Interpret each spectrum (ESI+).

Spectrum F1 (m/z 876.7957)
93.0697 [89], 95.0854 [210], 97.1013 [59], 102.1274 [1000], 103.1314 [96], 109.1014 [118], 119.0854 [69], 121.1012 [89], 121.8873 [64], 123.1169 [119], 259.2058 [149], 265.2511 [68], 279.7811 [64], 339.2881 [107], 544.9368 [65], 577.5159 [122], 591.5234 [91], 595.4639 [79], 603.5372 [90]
Low-mass fragments fit 123.1169 C9H15+, 121.1012 C9H13+, 119.0854 C9H11+, 102.1274 C6H16N+, 97.1013 C7H13+, 95.0854 C7H11+, 93.0697 C7H9+. No formula scored well. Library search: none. RT = 20.3 min CE 30.

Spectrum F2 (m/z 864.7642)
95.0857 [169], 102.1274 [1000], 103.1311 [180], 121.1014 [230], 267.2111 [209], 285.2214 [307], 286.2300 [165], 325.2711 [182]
Low-mass fragments fit 121.1014 C9H13+, 102.1274 C6H16N+, 95.0857 C7H11+. No formula scored well. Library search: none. The spectrum may be mixed. RT = 20.3 min CE 30.

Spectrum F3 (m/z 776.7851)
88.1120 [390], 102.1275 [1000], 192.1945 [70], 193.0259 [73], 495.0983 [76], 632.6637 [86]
Best ion formula, uncertain: C51H102NO3+. (p = 0.65). RT = 20.3 min CE 30.
Fragment ions: 102.1275 C6H16N+; 88.1120 C5H14N+

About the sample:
Organism: Caenorhabditis elegans
Acquired on: Thermo Orbitrap ID-X Tribrid
Medium: NGM plates with OP50, 51 mM NaCl
Method: positive mode lipidomics, C18
Genotype: wild type
Material: whole worms (day 1 adults)
Time: day 1 adult
Sample: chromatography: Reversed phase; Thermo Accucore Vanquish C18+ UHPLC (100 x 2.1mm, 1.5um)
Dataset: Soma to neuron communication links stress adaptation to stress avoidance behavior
